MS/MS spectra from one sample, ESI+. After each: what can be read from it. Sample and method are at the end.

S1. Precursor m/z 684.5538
  684.5560/100.0 <C43H74NO5+ precursor>
  684.5449/78.0
  339.2941/18.3
  339.2811/10.6
  339.2863/10.6 <C21H39O3+>
  311.2403/5.2
  649.5171/5.2 <C43H69O4+>
  667.5109/5.2
Interpretation: Best ion formula, uncertain: C43H74NO5+. This scan alone may not settle the call. Estimated probability 0.71. Eluted at 11.4 min.

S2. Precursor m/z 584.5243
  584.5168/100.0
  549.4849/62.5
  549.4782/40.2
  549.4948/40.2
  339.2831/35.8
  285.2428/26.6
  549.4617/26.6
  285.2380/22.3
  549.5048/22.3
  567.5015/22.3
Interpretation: Best ion formula, uncertain: C35H70NO5+. This scan alone may not settle the call. Eluted at 12.0 min.

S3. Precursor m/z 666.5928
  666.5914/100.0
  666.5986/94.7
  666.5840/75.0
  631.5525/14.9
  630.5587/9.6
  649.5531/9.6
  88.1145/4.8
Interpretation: Likely inorganic or metal-containing ion. Estimated probability 0.65. Eluted at 13.9 min.

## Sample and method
Species: Homo sapiens
Preparation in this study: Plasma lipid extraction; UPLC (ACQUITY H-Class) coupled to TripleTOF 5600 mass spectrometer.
Study design: Plasma lipidomics of women with cervical intraepithelial neoplasia grades 1 and 2/3, cervical cancer, and healthy controls. The study asks how plasma lipids change along progression from normal to precancer to cancer.
Sample metadata: clinical group: cervical intraepithelial neoplasia grade 2/3; material: plasma
Title: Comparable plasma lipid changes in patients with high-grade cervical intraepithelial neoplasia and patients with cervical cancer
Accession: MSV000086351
